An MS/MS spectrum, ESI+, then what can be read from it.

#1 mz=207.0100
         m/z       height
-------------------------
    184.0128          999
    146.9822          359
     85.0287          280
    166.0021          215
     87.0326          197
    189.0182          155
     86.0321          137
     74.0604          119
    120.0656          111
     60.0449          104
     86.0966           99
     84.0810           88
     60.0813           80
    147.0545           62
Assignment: No formula scored well. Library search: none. RT = 15 s

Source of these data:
Species: Mus musculus
Mass spectrometer: Q Exactive
Extract: methanol-water (1:1)
Method: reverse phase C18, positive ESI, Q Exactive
Data set: ABX 3D Mouse Plates 1-16
